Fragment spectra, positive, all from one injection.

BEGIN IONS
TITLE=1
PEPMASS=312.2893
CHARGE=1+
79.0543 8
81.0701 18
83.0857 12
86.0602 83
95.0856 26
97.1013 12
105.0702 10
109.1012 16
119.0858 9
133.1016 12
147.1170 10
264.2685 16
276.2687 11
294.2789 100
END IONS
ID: Tentatively the lipid SPB 19:2;O2 (C19H37NO2, [M+H]+). Elutes at 591 s.
Peaks: m/z 294.2789 C19H36NO+ | m/z 276.2687 C19H34N+ | m/z 264.2685 C18H34N+ | m/z 147.1170 C11H15+ | m/z 133.1016 C10H13+ | m/z 119.0858 C9H11+ | m/z 109.1012 C8H13+ | m/z 105.0702 C8H9+ | m/z 97.1013 C7H13+ | m/z 95.0856 C7H11+ | m/z 86.0602 C4H8NO+ | m/z 83.0857 C6H11+ | m/z 81.0701 C6H9+ | m/z 79.0543 C6H7+

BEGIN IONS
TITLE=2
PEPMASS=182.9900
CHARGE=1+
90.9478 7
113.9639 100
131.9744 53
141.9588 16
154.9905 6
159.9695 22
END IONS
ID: Reads as inorganic or metal-containing ion. Elutes at 593 s.

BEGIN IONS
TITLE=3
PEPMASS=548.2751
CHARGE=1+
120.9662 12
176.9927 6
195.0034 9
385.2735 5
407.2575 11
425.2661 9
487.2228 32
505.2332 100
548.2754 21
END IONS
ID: Likely the lipid LPE 22:6 (C27H44NO7P, [M+Na]+). Elutes at 598 s.
Peaks: m/z 548.2754 C27H44NNaO7P+ precursor | m/z 505.2332 C25H39NaO7P+ | m/z 487.2228 C25H37NaO6P+ | m/z 385.2735 C25H37O3+ | m/z 195.0034 C3H9NaO6P+ | m/z 176.9927 C3H7NaO5P+

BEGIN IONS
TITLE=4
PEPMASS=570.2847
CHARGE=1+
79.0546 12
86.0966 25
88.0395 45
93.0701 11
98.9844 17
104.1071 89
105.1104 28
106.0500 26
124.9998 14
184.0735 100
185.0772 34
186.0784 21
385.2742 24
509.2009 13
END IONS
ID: Tentatively the lipid LPS 22:6 (C28H44NO9P, [M+H]+). This scan alone may not settle the call. Elutes at 599 s.
Peaks: m/z 385.2742 C25H37O3+ | m/z 184.0735 C5H15NO4P+ | m/z 124.9998 C2H6O4P+ | m/z 106.0500 C3H8NO3+ | m/z 104.1071 C5H14NO+ | m/z 98.9844 H4O4P+ | m/z 93.0701 C7H9+ | m/z 88.0395 C3H6NO2+ | m/z 86.0966 C5H12N+ | m/z 79.0546 C6H7+

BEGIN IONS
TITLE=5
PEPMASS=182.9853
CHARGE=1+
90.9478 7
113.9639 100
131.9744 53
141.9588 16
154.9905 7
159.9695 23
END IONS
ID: Reads as inorganic or metal-containing ion. Elutes at 599 s.

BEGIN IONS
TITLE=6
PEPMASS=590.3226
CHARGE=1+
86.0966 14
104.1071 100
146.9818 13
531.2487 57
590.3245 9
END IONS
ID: Tentatively the lipid LPC 22:6 (C30H50NO7P, [M+Na]+). Elutes at 600 s.
Peaks: m/z 590.3245 C30H50NNaO7P+ precursor | m/z 531.2487 C27H41NaO7P+ | m/z 146.9818 C2H5NaO4P+ | m/z 104.1071 C5H14NO+ | m/z 86.0966 C5H12N+

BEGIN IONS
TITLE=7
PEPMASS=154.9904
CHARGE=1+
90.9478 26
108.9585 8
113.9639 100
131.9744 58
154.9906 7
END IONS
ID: Reads as inorganic or metal-containing ion. Elutes at 612 s.

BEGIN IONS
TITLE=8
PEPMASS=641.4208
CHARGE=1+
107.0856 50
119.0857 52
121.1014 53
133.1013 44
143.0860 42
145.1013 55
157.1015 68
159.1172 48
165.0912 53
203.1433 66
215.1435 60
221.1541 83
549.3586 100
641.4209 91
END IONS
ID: Ion formula C42H57O5+; adduct and structure open. Elutes at 620 s.
Chance of each structure for C42H58O6 [M+H-H2O]+: Fucoxanthin, CC(=O)OC1CC(C)(C)C(=C=CC(C)=CC=CC(C)=CC=CC=C(C)C=CC=C(C)C(=O)CC23OC2(C)CC(O)CC3(C)C)C(C)(O)C1: 0.23 | not listed: 0.77
Peaks: m/z 641.4209 C42H57O5+ precursor | m/z 549.3586 C35H49O5+ | m/z 221.1541 C14H21O2+ | m/z 215.1435 C15H19O+ | m/z 203.1433 C14H19O+ | m/z 165.0912 C10H13O2+ | m/z 159.1172 C12H15+ | m/z 157.1015 C12H13+ | m/z 145.1013 C11H13+ | m/z 143.0860 C11H11+ | m/z 133.1013 C10H13+ | m/z 121.1014 C9H13+ | m/z 119.0857 C9H11+ | m/z 107.0856 C8H11+

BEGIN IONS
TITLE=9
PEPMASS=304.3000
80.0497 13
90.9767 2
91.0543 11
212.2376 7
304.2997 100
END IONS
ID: [M]+ of C21H38N; a weak lead is Cetylpyridinium, CCCCCCCCCCCCCCCC[n+]1ccccc1 or something close to it. Elutes at 622 s.
Chance of each structure: Cetylpyridinium, CCCCCCCCCCCCCCCC[n+]1ccccc1 as [M]+: 0.61 | Benzododecinium, CCCCCCCCCCCC[N+](C)(C)Cc1ccccc1 as [M]+: 0.11 | CCCCCCCCCCCCNC(C)Cc1ccccc1 as [M+H]+: 0.07 | not listed: 0.21
Peaks: m/z 304.2997 C21H38N+ precursor | m/z 212.2376 C14H30N+ | m/z 91.0543 C7H7+ | m/z 80.0497 C5H6N+

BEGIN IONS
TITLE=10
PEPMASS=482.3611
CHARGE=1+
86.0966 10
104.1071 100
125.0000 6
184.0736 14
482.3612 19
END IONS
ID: Likely the lipid LPC O-16:0 (C24H52NO6P, [M+H]+). Elutes at 622 s.
Peaks: m/z 482.3612 C24H53NO6P+ precursor | m/z 184.0736 C5H15NO4P+ | m/z 125.0000 C2H6O4P+ | m/z 104.1071 C5H14NO+ | m/z 86.0966 C5H12N+

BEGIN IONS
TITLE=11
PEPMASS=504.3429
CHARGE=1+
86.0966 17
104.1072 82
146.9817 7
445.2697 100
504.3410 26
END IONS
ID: Tentatively the lipid LPC O-16:0 (C24H52NO6P, [M+Na]+). Elutes at 623 s.
Peaks: m/z 504.3410 C24H52NNaO6P+ precursor | m/z 445.2697 C21H43NaO6P+ | m/z 146.9817 C2H5NaO4P+ | m/z 104.1072 C5H14NO+ | m/z 86.0966 C5H12N+

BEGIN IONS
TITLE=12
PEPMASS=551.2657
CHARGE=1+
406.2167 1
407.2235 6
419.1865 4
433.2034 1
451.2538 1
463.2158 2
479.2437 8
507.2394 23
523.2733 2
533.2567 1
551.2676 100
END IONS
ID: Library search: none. Tentative formulas, best first: C33H35N4O4+ (88% of fragment height). Elutes at 637 s.

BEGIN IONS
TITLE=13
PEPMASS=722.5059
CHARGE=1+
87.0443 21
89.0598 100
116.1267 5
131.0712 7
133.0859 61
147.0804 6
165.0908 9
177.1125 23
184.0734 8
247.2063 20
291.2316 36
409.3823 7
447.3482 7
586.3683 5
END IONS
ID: [M+NH4]+ of C37H68O12; a weak lead is CCCCCCCCCc1ccc(OCCOCCOCCOCCOCCOCCOCCOCCOCCOCCOCCO)cc1 or something close to it. Elutes at 637 s.
Chance of each structure for C37H68O12 [M+NH4]+: CCCCCCCCCc1ccc(OCCOCCOCCOCCOCCOCCOCCOCCOCCOCCOCCO)cc1: 0.37 | CCCCCCC(C)(C)c1ccc(OCCOCCOCCOCCOCCOCCOCCOCCOCCOCCOCCO)cc1: 0.11 | CCC(C)CCC(CC)c1ccc(OCCOCCOCCOCCOCCOCCOCCOCCOCCOCCOCCO)cc1: 0.06 | not listed: 0.46
Peaks: m/z 291.2316 C19H31O2+ | m/z 247.2063 C17H27O+ | m/z 177.1125 C8H17O4+ | m/z 165.0908 C10H13O2+ | m/z 147.0804 C10H11O+ | m/z 133.0859 C6H13O3+ | m/z 131.0712 C6H11O3+ | m/z 89.0598 C4H9O2+ | m/z 87.0443 C4H7O2+

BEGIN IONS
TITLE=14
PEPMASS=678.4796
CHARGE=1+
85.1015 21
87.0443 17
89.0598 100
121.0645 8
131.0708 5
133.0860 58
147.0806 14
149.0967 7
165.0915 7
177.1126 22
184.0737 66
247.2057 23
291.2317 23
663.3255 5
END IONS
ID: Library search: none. Formula: undetermined. Fragments with one fitting formula: 165.0915 C10H13O2+, 149.0967 C10H13O+, 133.0860 C6H13O3+, 131.0708 C6H11O3+, 121.0645 C8H9O+, 89.0598 C4H9O2+, 87.0443 C4H7O2+, 85.1015 C6H13+. Commonly read as 133.0860 (polyethylene glycol unit), 89.0598 (polyethylene glycol unit), though other structures fit. Elutes at 638 s.

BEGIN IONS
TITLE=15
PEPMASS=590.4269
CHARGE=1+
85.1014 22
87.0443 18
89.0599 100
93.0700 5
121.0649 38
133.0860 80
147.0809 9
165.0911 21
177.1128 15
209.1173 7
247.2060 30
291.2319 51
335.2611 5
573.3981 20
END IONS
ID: [M+NH4]+ of C31H56O9; a weak lead is CCCCCCCCCc1ccc(OCCOCCOCCOCCOCCOCCOCCOCCO)cc1 or something close to it. Elutes at 641 s.
Chance of each structure for C31H56O9 [M+NH4]+: CCCCCCCCCc1ccc(OCCOCCOCCOCCOCCOCCOCCOCCO)cc1: 0.30 | CCCCCCC(C)(C)c1ccc(OCCOCCOCCOCCOCCOCCOCCOCCO)cc1: 0.20 | not listed: 0.50
Peaks: m/z 291.2319 C19H31O2+ | m/z 247.2060 C17H27O+ | m/z 209.1173 C12H17O3+ | m/z 165.0911 C10H13O2+ | m/z 147.0809 C10H11O+ | m/z 121.0649 C8H9O+ | m/z 93.0700 C7H9+ | m/z 87.0443 C4H7O2+ | m/z 85.1014 C6H13+

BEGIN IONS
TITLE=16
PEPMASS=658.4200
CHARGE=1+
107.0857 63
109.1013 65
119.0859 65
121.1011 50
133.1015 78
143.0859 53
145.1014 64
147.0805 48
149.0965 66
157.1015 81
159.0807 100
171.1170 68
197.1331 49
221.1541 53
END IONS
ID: Best ion formula, uncertain: C42H57O6+. What was isolated is the M+1 isotope of that ion. Elutes at 642 s.

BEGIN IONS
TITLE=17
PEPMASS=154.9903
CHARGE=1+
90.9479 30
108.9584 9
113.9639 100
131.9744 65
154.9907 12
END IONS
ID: Reads as inorganic or metal-containing ion. Elutes at 644 s.

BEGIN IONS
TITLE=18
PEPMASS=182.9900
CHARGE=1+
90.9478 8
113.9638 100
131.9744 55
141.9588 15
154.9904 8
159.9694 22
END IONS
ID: Reads as inorganic or metal-containing ion. Elutes at 646 s.

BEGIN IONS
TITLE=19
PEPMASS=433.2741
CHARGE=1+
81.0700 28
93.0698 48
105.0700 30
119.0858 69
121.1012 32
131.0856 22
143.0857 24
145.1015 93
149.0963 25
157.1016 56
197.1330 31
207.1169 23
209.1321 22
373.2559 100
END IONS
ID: Best ion formula, uncertain: C29H37O3+. Elutes at 648 s.
Chance of each structure for C29H36O3 [M+H]+: CC(=O)OC1CCC2(C)C(=CCC3C2CCC2(C)C(C(C)=O)=C(c4ccccc4)CC32)C1: 0.40 | not listed: 0.60
Peaks: m/z 209.1321 C16H17+ | m/z 207.1169 C16H15+ | m/z 197.1330 C15H17+ | m/z 157.1016 C12H13+ | m/z 149.0963 C10H13O+ | m/z 145.1015 C11H13+ | m/z 143.0857 C11H11+ | m/z 131.0856 C10H11+ | m/z 121.1012 C9H13+ | m/z 119.0858 C9H11+ | m/z 105.0700 C8H9+ | m/z 93.0698 C7H9+ | m/z 81.0700 C6H9+

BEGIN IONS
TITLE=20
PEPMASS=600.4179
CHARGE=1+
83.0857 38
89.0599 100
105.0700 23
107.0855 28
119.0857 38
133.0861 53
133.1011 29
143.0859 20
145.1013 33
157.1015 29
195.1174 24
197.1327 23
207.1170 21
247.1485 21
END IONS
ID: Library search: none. Formula: undetermined. Fragments with one fitting formula: 157.1015 C12H13+, 145.1013 C11H13+, 143.0859 C11H11+, 133.1011 C10H13+, 133.0861 C6H13O3+, 119.0857 C9H11+, 107.0855 C8H11+, 105.0700 C8H9+, 89.0599 C4H9O2+, 83.0857 C6H11+. Commonly read as 133.0861 (polyethylene glycol unit), 89.0599 (polyethylene glycol unit), though other structures fit. Elutes at 649 s.

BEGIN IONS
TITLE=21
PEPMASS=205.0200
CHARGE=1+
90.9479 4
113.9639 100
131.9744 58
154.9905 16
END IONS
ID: Reads as inorganic or metal-containing ion. Elutes at 651 s.

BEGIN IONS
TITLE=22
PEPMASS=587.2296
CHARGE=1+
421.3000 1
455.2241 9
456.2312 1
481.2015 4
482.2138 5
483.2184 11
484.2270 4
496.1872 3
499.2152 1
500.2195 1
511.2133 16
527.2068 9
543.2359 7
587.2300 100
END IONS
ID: Ion C35H31N4O5+, likely [M+H]+ of C35H30N4O5; structure open. Elutes at 651 s.
Chance of each structure for C35H30N4O5 [M+H]+: C=CC1=C(C)c2cc3[nH]c(c(C=CC(=O)O)c3C)c3c4nc(cc5[nH]c(cc1n2)c(C)c5C=C)C(C)=C4C(=O)C3C(=O)OC: 0.30 | not listed: 0.70
Peaks: m/z 587.2300 C35H31N4O5+ precursor | m/z 527.2068 C33H27N4O3+ | m/z 511.2133 C33H27N4O2+ | m/z 496.1872 C29H26N3O5+ | m/z 484.2270 C34H30NO2+ | m/z 455.2241 C31H27N4+

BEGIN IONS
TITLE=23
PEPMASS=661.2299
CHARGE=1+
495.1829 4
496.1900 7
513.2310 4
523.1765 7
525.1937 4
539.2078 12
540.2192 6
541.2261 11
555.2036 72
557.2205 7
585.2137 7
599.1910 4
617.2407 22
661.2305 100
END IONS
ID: Best ion formula, uncertain: C37H33N4O8+. Elutes at 653 s.
Peaks: m/z 661.2305 C37H33N4O8+ precursor | m/z 617.2407 C36H33N4O6+ | m/z 585.2137 C35H29N4O5+ | m/z 541.2261 C36H31NO4+• | m/z 540.2192 C36H30NO4+ | m/z 525.1937 C33H25N4O3+ | m/z 495.1829 C32H23N4O2+

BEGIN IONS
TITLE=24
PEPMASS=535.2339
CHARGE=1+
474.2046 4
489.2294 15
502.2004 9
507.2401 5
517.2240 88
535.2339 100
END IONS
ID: Ion C32H31N4O4+, likely [M+H]+ of C32H30N4O4; structure open. This scan alone may not settle the call. Elutes at 658 s.
Peaks: m/z 535.2339 C32H31N4O4+ precursor | m/z 517.2240 C32H29N4O3+ | m/z 507.2401 C31H31N4O3+ | m/z 489.2294 C31H29N4O2+

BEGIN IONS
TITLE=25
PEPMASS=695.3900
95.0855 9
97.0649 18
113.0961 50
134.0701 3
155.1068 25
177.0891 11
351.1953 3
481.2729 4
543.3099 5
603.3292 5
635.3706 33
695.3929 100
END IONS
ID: Ion C42H56NaO7+, likely [M+Na]+ of C42H56O7; structure open. Elutes at 659 s.
Peaks: m/z 695.3929 C42H56NaO7+ precursor | m/z 635.3706 C40H52NaO5+ | m/z 603.3292 C35H48NaO7+ | m/z 351.1953 C23H27O3+ | m/z 177.0891 C9H14NaO2+ | m/z 155.1068 C9H15O2+ | m/z 113.0961 C7H13O+ | m/z 97.0649 C6H9O+ | m/z 95.0855 C7H11+

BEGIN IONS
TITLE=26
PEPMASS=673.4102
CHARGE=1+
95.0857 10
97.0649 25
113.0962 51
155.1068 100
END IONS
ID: Best ion formula, uncertain: C42H57O7+. This ion alone may not settle the call. Elutes at 659 s.
Peaks: m/z 155.1068 C9H15O2+ | m/z 113.0962 C7H13O+ | m/z 97.0649 C6H9O+ | m/z 95.0857 C7H11+

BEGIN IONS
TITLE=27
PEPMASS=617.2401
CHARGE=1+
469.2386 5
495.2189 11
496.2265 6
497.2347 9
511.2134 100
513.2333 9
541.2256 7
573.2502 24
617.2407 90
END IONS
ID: Best ion formula, uncertain: C36H33N4O6+. Elutes at 663 s.
Peaks: m/z 617.2407 C36H33N4O6+ precursor | m/z 573.2502 C35H33N4O4+ | m/z 497.2347 C33H29N4O+ | m/z 495.2189 C33H27N4O+

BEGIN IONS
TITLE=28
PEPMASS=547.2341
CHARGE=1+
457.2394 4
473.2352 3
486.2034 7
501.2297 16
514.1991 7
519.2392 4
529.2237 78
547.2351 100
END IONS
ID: Ion C33H31N4O4+, likely [M+H]+ of C33H30N4O4; structure open. Elutes at 663 s.
Chance of each structure for C33H30N4O4 [M+H]+: C=CC1=C(C)c2cc3[nH]c(cc4nc5c6c7[nH]c(cc1n2)c(C)c7C(=O)OC6(O)C(=O)CCC5C4C)c(C)c3C=C (in silico): 0.11 | not listed: 0.89
Peaks: m/z 547.2351 C33H31N4O4+ precursor | m/z 529.2237 C33H29N4O3+ | m/z 519.2392 C32H31N4O3+ | m/z 501.2297 C32H29N4O2+ | m/z 473.2352 C31H29N4O+ | m/z 457.2394 C31H29N4+

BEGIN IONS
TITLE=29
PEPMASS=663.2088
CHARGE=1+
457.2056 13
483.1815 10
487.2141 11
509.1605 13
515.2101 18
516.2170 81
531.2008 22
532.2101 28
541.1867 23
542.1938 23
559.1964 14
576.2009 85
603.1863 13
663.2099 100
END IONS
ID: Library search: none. Tentative formulas, best first: C36H39O8S2+ (96% of fragment height). Neutral losses: C2H4O2 to 603.1863. Elutes at 664 s.

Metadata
Source given for the study: environmental samples
Mass spectrometer: Q Exactive
This injection: method: C18 reverse phase, positive ESI, Q Exactive; material: seawater dissolved organic matter; extract: PPL solid-phase extraction, methanol elution
Data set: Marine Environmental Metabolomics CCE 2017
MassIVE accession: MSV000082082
